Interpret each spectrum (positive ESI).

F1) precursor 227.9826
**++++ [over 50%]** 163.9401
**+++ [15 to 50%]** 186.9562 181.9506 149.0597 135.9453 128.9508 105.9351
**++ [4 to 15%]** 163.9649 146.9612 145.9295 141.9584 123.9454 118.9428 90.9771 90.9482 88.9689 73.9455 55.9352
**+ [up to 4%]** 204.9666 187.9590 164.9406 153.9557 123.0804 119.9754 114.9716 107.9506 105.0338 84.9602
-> Likely inorganic or metal-containing ion. (p = 0.80). Retention time: 2.6 min.

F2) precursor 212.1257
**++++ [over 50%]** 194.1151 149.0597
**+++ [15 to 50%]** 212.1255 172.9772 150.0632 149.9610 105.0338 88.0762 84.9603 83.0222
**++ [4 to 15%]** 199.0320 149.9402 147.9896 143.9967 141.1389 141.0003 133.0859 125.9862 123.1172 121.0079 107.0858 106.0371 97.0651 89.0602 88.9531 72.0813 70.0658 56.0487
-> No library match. Formula: undetermined. Losses from the precursor: H2O to 194.1151. Retention time: 2.6 min.

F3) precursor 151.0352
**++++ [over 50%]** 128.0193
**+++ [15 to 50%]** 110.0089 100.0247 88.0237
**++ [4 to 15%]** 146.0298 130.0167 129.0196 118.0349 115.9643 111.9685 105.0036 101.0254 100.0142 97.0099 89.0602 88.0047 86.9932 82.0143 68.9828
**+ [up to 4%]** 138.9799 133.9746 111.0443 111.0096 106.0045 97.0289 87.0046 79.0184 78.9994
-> Reads as magnesium adduct ion (MgC5H7N2O2+). (p = 0.79). Retention time: 2.6 min.

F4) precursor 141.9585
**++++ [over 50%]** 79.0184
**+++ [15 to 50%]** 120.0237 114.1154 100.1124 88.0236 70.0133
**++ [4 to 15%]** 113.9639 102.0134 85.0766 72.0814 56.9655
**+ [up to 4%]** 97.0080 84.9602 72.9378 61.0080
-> Reads as iron adduct ion (FeC3H4NO2+). This scan alone may not settle the call. (p = 0.95). Retention time: 2.6 min.

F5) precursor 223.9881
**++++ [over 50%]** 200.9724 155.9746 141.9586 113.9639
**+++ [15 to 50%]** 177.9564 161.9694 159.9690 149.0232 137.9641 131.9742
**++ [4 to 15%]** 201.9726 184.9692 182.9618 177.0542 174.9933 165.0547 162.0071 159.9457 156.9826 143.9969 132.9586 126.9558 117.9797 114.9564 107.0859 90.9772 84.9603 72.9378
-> Likely inorganic or metal-containing ion. (p = 0.80). Retention time: 2.6 min.

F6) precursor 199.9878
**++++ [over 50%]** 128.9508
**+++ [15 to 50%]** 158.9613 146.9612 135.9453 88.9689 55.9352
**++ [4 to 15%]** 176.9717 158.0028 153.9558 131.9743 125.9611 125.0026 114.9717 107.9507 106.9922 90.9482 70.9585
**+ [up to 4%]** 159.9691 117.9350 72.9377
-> Likely inorganic or metal-containing ion. (p = 0.80). Retention time: 2.6 min.

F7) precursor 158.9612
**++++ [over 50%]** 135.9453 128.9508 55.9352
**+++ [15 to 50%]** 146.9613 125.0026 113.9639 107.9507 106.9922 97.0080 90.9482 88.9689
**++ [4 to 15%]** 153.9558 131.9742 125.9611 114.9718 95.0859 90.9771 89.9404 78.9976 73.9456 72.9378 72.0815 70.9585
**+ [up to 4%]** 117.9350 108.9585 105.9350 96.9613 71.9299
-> Likely inorganic or metal-containing ion. (p = 0.80). Retention time: 2.7 min.

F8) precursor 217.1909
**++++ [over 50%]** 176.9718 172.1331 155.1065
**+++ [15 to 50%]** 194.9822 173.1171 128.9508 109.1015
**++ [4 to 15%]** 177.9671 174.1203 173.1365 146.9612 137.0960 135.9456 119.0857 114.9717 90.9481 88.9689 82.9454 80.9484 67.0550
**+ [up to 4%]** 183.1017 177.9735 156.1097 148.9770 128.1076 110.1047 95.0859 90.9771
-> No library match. Formula: undetermined. Losses from the precursor: C2H7N to 172.1331. Retention time: 2.7 min.

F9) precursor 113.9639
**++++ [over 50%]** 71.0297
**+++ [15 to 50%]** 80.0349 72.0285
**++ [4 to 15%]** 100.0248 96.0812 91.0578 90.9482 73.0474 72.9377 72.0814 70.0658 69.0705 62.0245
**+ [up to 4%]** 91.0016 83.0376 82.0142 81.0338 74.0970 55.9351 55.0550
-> Reads as iron adduct ion (FeC2H4NO+). This scan alone may not settle the call. (p = 0.95). Retention time: 2.7 min.

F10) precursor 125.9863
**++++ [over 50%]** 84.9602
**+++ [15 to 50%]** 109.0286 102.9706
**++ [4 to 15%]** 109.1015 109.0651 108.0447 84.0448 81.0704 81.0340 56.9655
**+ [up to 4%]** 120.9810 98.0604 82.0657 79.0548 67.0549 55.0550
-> Reads as calcium adduct ion (CaC3H4NO2+). (p = 0.65). Retention time: 2.7 min.

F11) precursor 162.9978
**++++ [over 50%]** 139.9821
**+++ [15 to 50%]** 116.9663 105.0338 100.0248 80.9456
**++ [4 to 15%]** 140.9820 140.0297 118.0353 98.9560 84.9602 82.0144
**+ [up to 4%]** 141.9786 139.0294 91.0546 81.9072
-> Likely inorganic or metal-containing ion. (p = 0.80). Retention time: 2.7 min.

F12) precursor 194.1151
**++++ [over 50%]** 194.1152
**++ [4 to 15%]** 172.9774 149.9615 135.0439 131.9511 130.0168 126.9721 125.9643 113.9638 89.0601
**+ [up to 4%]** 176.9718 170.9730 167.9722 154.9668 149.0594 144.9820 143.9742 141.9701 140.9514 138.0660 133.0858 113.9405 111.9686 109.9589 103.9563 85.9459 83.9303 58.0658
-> Likely inorganic or metal-containing ion. This scan alone may not settle the call. (p = 0.75). Retention time: 2.7 min.

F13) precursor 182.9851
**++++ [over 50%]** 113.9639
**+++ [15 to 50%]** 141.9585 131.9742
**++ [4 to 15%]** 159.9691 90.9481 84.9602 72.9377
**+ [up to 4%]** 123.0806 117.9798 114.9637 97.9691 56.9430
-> Likely inorganic or metal-containing ion. (p = 0.80). Retention time: 2.7 min.

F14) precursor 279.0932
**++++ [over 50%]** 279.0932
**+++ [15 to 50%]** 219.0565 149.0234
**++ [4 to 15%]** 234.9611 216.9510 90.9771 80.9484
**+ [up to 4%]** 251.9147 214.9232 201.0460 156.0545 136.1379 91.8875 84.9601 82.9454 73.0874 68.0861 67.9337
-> Ion formula probably C18H16OP+. Retention time: 2.8 min.

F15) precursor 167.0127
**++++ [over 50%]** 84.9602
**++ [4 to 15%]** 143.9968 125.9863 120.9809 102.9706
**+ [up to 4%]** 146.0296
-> Likely inorganic or metal-containing ion. (p = 0.80). Retention time: 2.8 min.

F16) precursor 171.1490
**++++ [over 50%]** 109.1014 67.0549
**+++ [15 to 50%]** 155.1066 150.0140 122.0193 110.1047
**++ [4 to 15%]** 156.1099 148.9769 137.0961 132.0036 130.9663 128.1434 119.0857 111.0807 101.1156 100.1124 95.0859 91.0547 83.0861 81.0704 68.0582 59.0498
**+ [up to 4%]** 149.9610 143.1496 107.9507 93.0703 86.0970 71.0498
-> Likely formula C9H18N2O ([M+H]+, ion C9H19N2O+). (p = 0.84). Retention time: 2.8 min.
Peak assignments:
  59.0498 = C3H7O+
  67.0549 = C5H7+
  81.0704 = C6H9+ loss of C3H10N2O
  83.0861 = C6H11+ loss of C3H8N2O
  91.0547 = C7H7+ loss of C2H12N2O
  95.0859 = C7H11+ loss of C2H8N2O
  100.1124 = C6H14N+ loss of C3H5NO
  109.1014 = C8H13+ loss of CH6N2O
  111.0807 = C7H11O+ loss of C2H8N2
  128.1434 = C8H18N+ loss of HNCO

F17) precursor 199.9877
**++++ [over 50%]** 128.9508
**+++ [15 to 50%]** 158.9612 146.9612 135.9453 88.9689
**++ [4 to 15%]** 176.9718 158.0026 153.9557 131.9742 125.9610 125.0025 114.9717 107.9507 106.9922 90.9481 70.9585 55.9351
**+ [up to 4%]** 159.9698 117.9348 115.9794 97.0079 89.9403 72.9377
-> Likely inorganic or metal-containing ion. (p = 0.80). Retention time: 2.8 min.

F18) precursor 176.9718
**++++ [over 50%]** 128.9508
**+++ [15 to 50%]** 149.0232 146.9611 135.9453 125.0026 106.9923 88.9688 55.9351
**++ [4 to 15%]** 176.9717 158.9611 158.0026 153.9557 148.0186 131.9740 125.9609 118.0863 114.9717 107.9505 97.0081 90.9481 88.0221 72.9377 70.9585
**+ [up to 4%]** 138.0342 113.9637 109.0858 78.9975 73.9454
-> Likely inorganic or metal-containing ion. (p = 0.80). Retention time: 2.8 min.

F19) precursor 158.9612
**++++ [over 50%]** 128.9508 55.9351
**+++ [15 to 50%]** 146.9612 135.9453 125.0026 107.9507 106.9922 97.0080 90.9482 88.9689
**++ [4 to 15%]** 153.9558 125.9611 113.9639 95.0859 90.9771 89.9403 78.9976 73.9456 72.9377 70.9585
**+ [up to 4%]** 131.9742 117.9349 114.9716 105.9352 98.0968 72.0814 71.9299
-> Likely inorganic or metal-containing ion. (p = 0.80). Retention time: 2.8 min.

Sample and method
MS platform: Q Exactive
Study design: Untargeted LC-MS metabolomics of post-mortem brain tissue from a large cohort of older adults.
Run type: blank
Data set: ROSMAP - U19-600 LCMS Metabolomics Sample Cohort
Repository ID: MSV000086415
